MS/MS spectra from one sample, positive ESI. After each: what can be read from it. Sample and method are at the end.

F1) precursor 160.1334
Low abundance (≤ 10 %):
68.983,70.065 [C4H8N+ loss of C4H10O2],73.028,75.012,82.980,84.045 [C4H6NO+ loss of C4H12O],85.014,88.041,95.018,96.079,97.078,99.020,100.076 [C5H10NO+ loss of C3H8O],102.062,103.061,112.028,113.070,118.087,131.002,158.116
Less abundant (10–40 %):
60.081 [C3H10N+],93.021,112.991,114.092 [C6H12NO+ loss of C2H6O],133.035
Abundant (> 40 %):
83.050 [C5H7O+ loss of C3H11NO],101.061 [C5H9O2+ loss of C3H9N],160.133 [C8H18NO2+ precursor]
Result: The ion is C8H18NO2+. A better scan would help confirm this. Retention time: 15 s.
Ranked candidates for C8H18NO2 [M]+: (2-hydroxy-4-oxopentyl)-trimethylazanium, CC(=O)CC(O)C[N+](C)(C)C (11%) | none of these (89%)

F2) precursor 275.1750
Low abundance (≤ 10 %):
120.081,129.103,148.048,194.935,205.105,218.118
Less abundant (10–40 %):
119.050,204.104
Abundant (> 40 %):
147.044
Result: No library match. Ranked ion formulas (unconfirmed): C16H23N2O2+, score 0.13. Retention time: 141 s.

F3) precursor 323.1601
Low abundance (≤ 10 %):
96.081,106.065,122.060,125.081,137.078,138.090,165.075,245.127
Less abundant (10–40 %):
124.076 [C7H10NO+],182.081 [C9H12NO3+]
Abundant (> 40 %):
136.076 [C8H10NO+],164.071 [C9H10NO2+]
Result: Ion formula probably C16H23N2O5+. Retention time: 155 s.

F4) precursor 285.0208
Low abundance (≤ 10 %):
93.050,121.104,131.085,132.014,145.066,167.072,169.079,184.072,198.081,208.076,211.088,220.092,239.090
Less abundant (10–40 %):
130.017 [C4H5ClN3+ (*Nc1ccc(Cl)nn1)]
Abundant (> 40 %):
92.050 [C6H6N+ (*c1ccc(N)cc1)],108.044 [C6H6NO+],156.011 [C6H6NO2S+ (*S(=O)(=O)c1ccc(N)cc1)]
Result: [M+H]+ of C10H9ClN4O2S, probably Sulfachloropyridazine, Nc1ccc(S(=O)(=O)Nc2ccc(Cl)nn2)cc1. Class: Benzene and substituted derivatives. Retention time: 161 s.
Ranked candidates for C10H9ClN4O2S [M+H]+: Sulfachloropyridazine, Nc1ccc(S(=O)(=O)Nc2ccc(Cl)nn2)cc1 (86%) | Sulfaclozine, Nc1ccc(S(=O)(=O)Nc2cncc(Cl)n2)cc1 (4%) | none of these (10%)

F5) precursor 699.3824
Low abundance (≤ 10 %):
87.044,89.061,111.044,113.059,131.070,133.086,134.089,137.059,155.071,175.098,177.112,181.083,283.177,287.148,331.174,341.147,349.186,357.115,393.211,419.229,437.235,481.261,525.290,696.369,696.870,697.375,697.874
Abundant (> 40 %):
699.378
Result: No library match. Formula: undetermined. By mass alone: 133.086 C6H13O3+, 87.044 C4H7O2+. Commonly read as 133.086 (polyethylene glycol unit), though other structures fit. Retention time: 168 s.

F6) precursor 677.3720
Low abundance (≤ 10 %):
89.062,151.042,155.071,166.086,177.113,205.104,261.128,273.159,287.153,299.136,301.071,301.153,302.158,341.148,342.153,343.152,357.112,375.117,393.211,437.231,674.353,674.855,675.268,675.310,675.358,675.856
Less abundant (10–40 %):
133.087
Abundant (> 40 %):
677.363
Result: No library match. Formula: undetermined. By mass alone: 155.071 C8H11O3+, 133.087 C6H13O3+. Commonly read as 133.087 (polyethylene glycol unit), though other structures fit. Retention time: 169 s.

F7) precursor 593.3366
Low abundance (≤ 10 %):
271.146,285.162,325.158,346.181,466.237,467.243,470.263,471.266,591.321
Less abundant (10–40 %):
345.179,468.252 [C31H34NO3+],469.259 [C28H37O6+]
Abundant (> 40 %):
343.168 [C22H21N3O+•],344.175 [C22H22N3O+],593.337 [C33H45N4O6+ precursor]
Result: C33H45N4O6+; most likely C33H44N4O6 as [M+H]+. No structure assigned. Class: Tetrapyrroles and derivatives. Retention time: 173 s.
Ranked candidates for C33H44N4O6 [M+H]+: CCC1=C(C)C(=O)NC1CC1=NC(=Cc2[nH]c(CC3NC(=O)C(CC)C3C)c(C)c2CCC(=O)O)C(CCC(=O)O)=C1C (in silico) (12%) | CCC=C(C)C(Cc1[nH]c(C=C2N=C(CC3NC(=O)C(C)=C3CC)C(C)=C2CCC(=O)O)c(CCC(=O)O)c1C)NC=O (4%) | none of these (84%)

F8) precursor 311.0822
Low abundance (≤ 10 %):
93.055,109.048,124.051,125.059,126.066,127.051,141.054,155.069,157.015,157.049,157.080,158.008,173.059,218.024 [C6H8N3O4S+ (*S(=O)(=O)Nc1cc(OC)nc(OC)n1)],230.080,246.107
Less abundant (10–40 %):
92.050 [C6H6N+ (*c1ccc(N)cc1)],108.045 [C6H6NO+],154.062 [C6H8N3O2+ (*Nc1cc(OC)nc(OC)n1)],156.012 [C6H6NO2S+ (*S(=O)(=O)c1ccc(N)cc1)],245.104 [C12H13N4O2+ loss of H2O2S],311.082 [C12H15N4O4S+ precursor]
Abundant (> 40 %):
156.078 [C6H10N3O2+ (*Nc1cc(OC)nc(OC)n1)]
Result: [M+H]+ of C12H14N4O4S, probably Sulfadimethoxine, COc1cc(NS(=O)(=O)c2ccc(N)cc2)nc(OC)n1. Class: Benzene and substituted derivatives. Retention time: 174 s.
Ranked candidates for C12H14N4O4S [M+H]+: Sulfadimethoxine, COc1cc(NS(=O)(=O)c2ccc(N)cc2)nc(OC)n1 (79%) | sulphamoprine, COc1cc(OC)nc(NS(=O)(=O)c2ccc(N)cc2)n1 (9%) | Sulfadoxine, COc1ncnc(NS(=O)(=O)c2ccc(N)cc2)c1OC (5%) | none of these (7%)

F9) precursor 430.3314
Low abundance (≤ 10 %):
100.076 [C5H10NO+],121.099,135.115,140.108,145.102 [C11H13+],147.117 [C11H15+],148.121,151.040 [C8H7O3+],156.098,157.102,158.120,159.117 [C12H15+],161.132 [C12H17+],163.110,173.130,255.212 [C19H27+],256.214,259.093,273.222 [C19H29O+],274.220,389.191,412.323 [C27H42NO2+ loss of H2O],413.328,414.334,427.316,428.311
Less abundant (10–40 %):
128.071 [C6H10NO2+]
Abundant (> 40 %):
430.331 [C27H44NO3+ precursor]
Result: C27H44NO3+; most likely C27H43NO3 as [M+H]+. No structure assigned. Retention time: 178 s.

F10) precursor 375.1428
Low abundance (≤ 10 %):
79.055,91.056,110.037,119.085,121.103,125.060 [C7H9O2+],133.064,137.058,145.060,145.100,147.043,147.080,152.042,153.053,159.113,162.065,165.092 [C10H13O2+],175.146,205.084,213.050,227.069,229.054,241.128,245.081,326.113
Less abundant (10–40 %):
193.050 [C10H9O4+],259.096 [C15H15O4+]
Abundant (> 40 %):
151.039 [C8H7O3+]
Result: Ion formula probably C20H23O7+. Retention time: 179 s.

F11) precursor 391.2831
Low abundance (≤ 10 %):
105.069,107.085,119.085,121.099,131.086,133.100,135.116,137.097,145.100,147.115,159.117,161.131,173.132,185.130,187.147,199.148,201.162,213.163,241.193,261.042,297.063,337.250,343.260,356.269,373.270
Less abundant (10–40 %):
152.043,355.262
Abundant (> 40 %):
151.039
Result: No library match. Ranked ion formulas (unconfirmed): C24H39O4+, score 0.82. If C24H39O4+: peaks explained: 355.262 C24H35O2+, 199.148 C15H19+, 173.132 C13H17+, 159.117 C12H15+, 151.039 C8H7O3+, 135.116 C10H15+, 131.086 C10H11+, 119.085 C9H11+. Mass differences fit 2 H2O to 355.262. Retention time: 184 s.

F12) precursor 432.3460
Low abundance (≤ 10 %):
84.081,113.077,124.111,140.106,144.045,151.037,161.132,162.128,255.211 [C19H27+],273.221 [C19H29O+],274.227,374.111,396.329,416.343,430.329
Less abundant (10–40 %):
112.075 [C6H10NO+],415.338,432.347 [C27H46NO3+ precursor]
Abundant (> 40 %):
414.336 [C27H44NO2+ loss of H2O]
Result: C27H46NO3+; most likely C27H45NO3 as [M+H]+. No structure assigned. Class: Steroids and steroid derivatives. A better scan would help confirm this. Retention time: 186 s.

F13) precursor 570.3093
Low abundance (≤ 10 %):
151.074,161.133 [C12H17+],255.214 [C16H31S+],323.087,359.125,429.132,432.336,554.185,564.637
Less abundant (10–40 %):
89.060,133.086,137.059 [C8H9O2+],199.037,231.065 [C13H11O4+],273.221 [C19H29O+],277.093 [C11H17O8+],297.113 [C18H17O4+],321.109,383.291,412.320,431.334,472.343 [C29H46NO4+ loss of H2O4S],491.359,510.288 [C27H44NO6S+ loss of C2H4O2],570.311 [C29H48NO8S+ precursor]
Abundant (> 40 %):
151.039 [C8H7O3+],430.331 [C27H44NO3+],490.351 [C29H48NO5+ loss of SO3]
Result: Ion formula probably C29H48NO8S+. Retention time: 193 s.

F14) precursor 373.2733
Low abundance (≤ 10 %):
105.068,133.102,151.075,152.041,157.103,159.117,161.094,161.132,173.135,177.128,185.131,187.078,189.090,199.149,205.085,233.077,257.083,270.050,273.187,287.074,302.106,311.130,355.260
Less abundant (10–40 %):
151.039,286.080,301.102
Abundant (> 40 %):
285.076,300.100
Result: The ion is C24H37O3+. A better scan would help confirm this. Some main peaks are unassigned, so the spectrum may be mixed. Retention time: 193 s.

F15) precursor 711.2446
Low abundance (≤ 10 %):
89.060 [C4H9O2+],124.082,144.077,152.042,153.055 [C8H9O3+],177.115,188.103,189.053,219.066,221.138,231.067,259.096 [C15H15O4+],307.100,313.106 [C18H17O5+],323.127,325.102,337.107 [C20H17O5+],341.103 [C19H17O6+],351.122 [C21H19O5+],363.126,369.138,407.115,541.191,569.177
Less abundant (10–40 %):
133.085,137.058,166.089
Abundant (> 40 %):
151.039 [C8H7O3+]
Result: Ion formula probably C40H39O12+. A better scan would help confirm this. Retention time: 195 s.

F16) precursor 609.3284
Low abundance (≤ 10 %):
134.091,221.139,291.172 [C16H23N2O3+],375.209
Less abundant (10–40 %):
73.028 [C3H5O2+],80.055,87.044 [C4H7O2+],102.068,144.076 [C5H10N3O2+],146.093 [C5H12N3O2+],150.090,151.040,188.101,273.159 [C16H21N2O2+],275.174,302.159,357.148,437.236 [C30H31NO2+•],484.244 [C26H34N3O6+],607.317
Abundant (> 40 %):
89.059,124.080,133.086,166.089,168.102 [C9H14NO2+],177.112,293.186 [C16H25N2O3+],301.155 [C17H21N2O3+]
Result: C33H45N4O7+; most likely C33H44N4O7 as [M+H]+. No structure assigned. Class: Tetrapyrroles and derivatives. A better scan would help confirm this. Retention time: 196 s.
Ranked candidates for C33H44N4O7 [M+H]+: CCC1=C(C)C(Cc2[nH]c(Cc3[nH]c(CC4NC(=O)C(C)=C4CCO)c(C)c3CCC(=O)O)c(CCC(=O)O)c2C)NC1=O (22%) | CC=C1C(=O)NC(Cc2[nH]c(Cc3[nH]c(=CC4NC(=O)C(C)C4CC)c(=CO)c3CCC(=O)O)c(CCC(=O)O)c2C)C1C (3%) | CCC1C(=O)NC(Cc2[nH]c(Cc3[nH]c(C=C4NC(=O)C(C)C4CC)c(C)c3CCC(=O)O)c(CCC(=O)O)c2C)C1=CO (3%) | none of these (72%)

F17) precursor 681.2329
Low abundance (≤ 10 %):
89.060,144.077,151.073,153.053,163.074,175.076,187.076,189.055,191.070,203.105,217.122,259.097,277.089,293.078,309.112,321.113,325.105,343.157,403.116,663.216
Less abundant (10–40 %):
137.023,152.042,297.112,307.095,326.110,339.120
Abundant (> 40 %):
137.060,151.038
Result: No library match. Formula: undetermined. By mass alone: 144.077 C5H10N3O2+, 89.060 C4H9O2+. Retention time: 198 s.

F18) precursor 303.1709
Low abundance (≤ 10 %):
84.081 [C5H10N+],113.080,124.076 [C7H10NO+],148.074,150.093,174.091 [C11H12NO+],178.123 [C11H16NO+],180.101,180.137,189.090 [C12H13O2+],214.114,215.154 [C14H19N2+ loss of C3H4O3],226.121,227.117 [C14H15N2O+ loss of C3H8O2],229.131,274.132
Less abundant (10–40 %):
112.075 [C6H10NO+],138.092 [C8H12NO+],164.107 [C10H14NO+],166.086 [C9H12NO2+],179.131 [C11H17NO+•],215.117,228.126 [C14H16N2O+•],230.140,244.152,303.172 [C17H23N2O3+ precursor]
Abundant (> 40 %):
123.044 [C7H7O2+],243.149 [C15H19N2O+ loss of C2H4O2]
Result: Ion formula probably C17H23N2O3+. Retention time: 198 s.

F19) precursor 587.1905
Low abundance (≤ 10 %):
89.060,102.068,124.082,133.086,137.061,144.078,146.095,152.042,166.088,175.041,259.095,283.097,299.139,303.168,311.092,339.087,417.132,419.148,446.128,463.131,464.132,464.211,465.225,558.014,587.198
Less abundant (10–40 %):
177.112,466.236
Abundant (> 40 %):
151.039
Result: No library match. Formula: undetermined. By mass alone: 133.086 C6H13O3+, 89.060 C4H9O2+. Retention time: 199 s.
